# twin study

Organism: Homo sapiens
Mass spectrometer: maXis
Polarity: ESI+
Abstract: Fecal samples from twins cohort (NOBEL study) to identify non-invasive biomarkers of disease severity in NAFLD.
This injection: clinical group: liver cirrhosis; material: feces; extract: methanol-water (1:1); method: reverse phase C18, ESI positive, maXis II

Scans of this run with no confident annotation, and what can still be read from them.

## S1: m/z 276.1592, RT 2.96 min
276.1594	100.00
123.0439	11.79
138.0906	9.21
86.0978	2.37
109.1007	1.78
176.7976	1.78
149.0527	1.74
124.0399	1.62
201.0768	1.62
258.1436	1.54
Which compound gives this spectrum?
C16H22NO3+; most likely C16H21NO3 as [M+H]+. No structure assigned. Estimated probability 0.87.
Annotated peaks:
  m/z 109.1007 C8H13+
  m/z 123.0439 C7H7O2+
  m/z 138.0906 C8H12NO+
  m/z 201.0768 C12H11NO2+•
  m/z 276.1594 precursor

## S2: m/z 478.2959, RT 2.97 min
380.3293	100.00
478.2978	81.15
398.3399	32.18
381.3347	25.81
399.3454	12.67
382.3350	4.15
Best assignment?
Tentative composition C27H44NO4S+. Estimated probability 0.63.
Annotated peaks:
  m/z 380.3293 C27H42N+
  m/z 398.3399 C27H44NO+
  m/z 478.2978 precursor

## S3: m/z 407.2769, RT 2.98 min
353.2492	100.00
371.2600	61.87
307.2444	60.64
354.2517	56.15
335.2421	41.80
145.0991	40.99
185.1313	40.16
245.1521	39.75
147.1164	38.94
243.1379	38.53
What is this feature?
Ion formula C24H39O5+; adduct and structure open. A better scan would help confirm this.

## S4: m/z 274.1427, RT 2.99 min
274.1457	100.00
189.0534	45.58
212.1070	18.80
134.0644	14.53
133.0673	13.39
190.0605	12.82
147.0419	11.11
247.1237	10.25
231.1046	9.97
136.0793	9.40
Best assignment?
Unknown.

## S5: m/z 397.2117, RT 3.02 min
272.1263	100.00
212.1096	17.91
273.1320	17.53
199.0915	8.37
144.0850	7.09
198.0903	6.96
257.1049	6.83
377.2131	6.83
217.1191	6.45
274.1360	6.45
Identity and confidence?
C23H29N2O4+; most likely C23H28N2O4 as [M+H]+. No structure assigned. Estimated probability 0.78.
Annotated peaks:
  m/z 198.0903 C13H12NO+
  m/z 272.1263 C16H18NO3+

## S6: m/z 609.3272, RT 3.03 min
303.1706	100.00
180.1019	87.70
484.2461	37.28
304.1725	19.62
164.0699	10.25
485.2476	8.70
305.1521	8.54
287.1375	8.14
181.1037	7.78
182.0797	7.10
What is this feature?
C33H45N4O7+; most likely C33H44N4O7 as [M+H]+. No structure assigned. Class: Tetrapyrroles and derivatives. Estimated probability 0.82.
Structure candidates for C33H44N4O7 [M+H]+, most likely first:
  0.30 CCC1=C(C)C(Cc2[nH]c(Cc3[nH]c(CC4NC(=O)C(C)=C4CCO)c(C)c3CCC(=O)O)c(CCC(=O)O)c2C)NC1=O
  0.04 CC=C1C(=O)NC(Cc2[nH]c(Cc3[nH]c(=CC4NC(=O)C(C)C4CC)c(=CO)c3CCC(=O)O)c(CCC(=O)O)c2C)C1C
  0.04 CCC1C(=O)NC(Cc2[nH]c(Cc3[nH]c(C=C4NC(=O)C(C)C4CC)c(C)c3CCC(=O)O)c(CCC(=O)O)c2C)C1=CO
  0.62 other
Annotated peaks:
  m/z 164.0699 C9H10NO2+
  m/z 180.1019 C10H14NO2+
  m/z 182.0797 C9H12NO3+
  m/z 287.1375 C16H19N2O3+
  m/z 303.1706 C17H23N2O3+
  m/z 305.1521 C21H21O2+
  m/z 484.2461 C31H34NO4+

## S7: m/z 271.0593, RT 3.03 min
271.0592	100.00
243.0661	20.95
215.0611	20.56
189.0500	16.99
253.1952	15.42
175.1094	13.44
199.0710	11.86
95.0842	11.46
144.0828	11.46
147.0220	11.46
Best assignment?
Tentative composition C15H11O5+.

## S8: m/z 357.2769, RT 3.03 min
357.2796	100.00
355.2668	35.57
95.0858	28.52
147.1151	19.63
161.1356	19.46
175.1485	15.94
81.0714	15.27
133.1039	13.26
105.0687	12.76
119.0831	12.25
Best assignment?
Tentative composition C24H37O2+.

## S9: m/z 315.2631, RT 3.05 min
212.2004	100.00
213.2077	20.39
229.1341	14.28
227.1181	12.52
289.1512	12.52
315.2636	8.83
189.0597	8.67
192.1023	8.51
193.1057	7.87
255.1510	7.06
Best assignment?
Ion formula C17H35N2O3+; adduct and structure open. A better scan would help confirm this. Estimated probability 0.94.
Structure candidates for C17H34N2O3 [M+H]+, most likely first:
  0.43 2-[3-(decanoylamino)propyl-dimethylazaniumyl]acetate, CCCCCCCCCC(=O)NCCC[N+](C)(C)CC(=O)[O-]
  0.57 other
Annotated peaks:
  m/z 212.2004 C13H26NO+
  m/z 315.2636 precursor

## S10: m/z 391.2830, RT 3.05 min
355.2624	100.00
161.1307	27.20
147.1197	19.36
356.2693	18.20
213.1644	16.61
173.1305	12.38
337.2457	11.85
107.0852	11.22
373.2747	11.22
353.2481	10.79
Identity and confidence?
Ion formula C24H39O4+; adduct and structure open. A better scan would help confirm this. Estimated probability 0.98.
Annotated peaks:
  m/z 107.0852 C8H11+
  m/z 355.2624 C24H35O2+
  m/z 356.2693 C24H36O2+•
  m/z 373.2747 C24H37O3+

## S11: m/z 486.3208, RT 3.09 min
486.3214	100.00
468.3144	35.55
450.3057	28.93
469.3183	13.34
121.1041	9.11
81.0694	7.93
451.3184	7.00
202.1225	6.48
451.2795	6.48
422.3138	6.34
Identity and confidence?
Tentative composition C29H44NO5+.

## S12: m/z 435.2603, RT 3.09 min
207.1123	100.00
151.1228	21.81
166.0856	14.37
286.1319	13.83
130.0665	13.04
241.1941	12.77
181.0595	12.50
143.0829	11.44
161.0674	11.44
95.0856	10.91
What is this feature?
By mass alone: 151.1228 C9H15N2+, 95.0856 C7H11+.

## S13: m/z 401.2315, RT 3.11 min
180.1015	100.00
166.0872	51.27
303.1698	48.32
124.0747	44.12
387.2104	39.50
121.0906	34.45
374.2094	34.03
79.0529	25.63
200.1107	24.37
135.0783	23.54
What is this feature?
Tentative composition C24H33O5+. A better scan would help confirm this. Much of the strong signal is not assigned to this ion.

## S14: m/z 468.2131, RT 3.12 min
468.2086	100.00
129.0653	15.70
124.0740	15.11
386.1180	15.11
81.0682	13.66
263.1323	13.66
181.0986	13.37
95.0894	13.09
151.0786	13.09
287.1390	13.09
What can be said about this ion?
Tentative composition C25H30N3O6+. A better scan would help confirm this. Estimated probability 0.77.
Annotated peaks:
  m/z 129.0653 C5H9N2O2+
  m/z 287.1390 C16H19N2O3+
  m/z 468.2086 precursor

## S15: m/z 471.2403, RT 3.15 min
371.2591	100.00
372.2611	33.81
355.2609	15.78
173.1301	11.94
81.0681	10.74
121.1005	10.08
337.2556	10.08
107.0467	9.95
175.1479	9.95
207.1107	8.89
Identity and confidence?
C24H39O7S+; most likely C24H38O7S as [M+H]+. No structure assigned. A better scan would help confirm this. Estimated probability 0.75.
Structure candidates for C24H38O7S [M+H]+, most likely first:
  0.10 CC(CCC(=O)O)C1CCC2C3CCC4CC(OS(=O)(=O)O)CCC4(C)C3CC(=O)C12C (in silico)
  0.90 other
Annotated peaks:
  m/z 121.1005 C9H13+
  m/z 175.1479 C13H19+
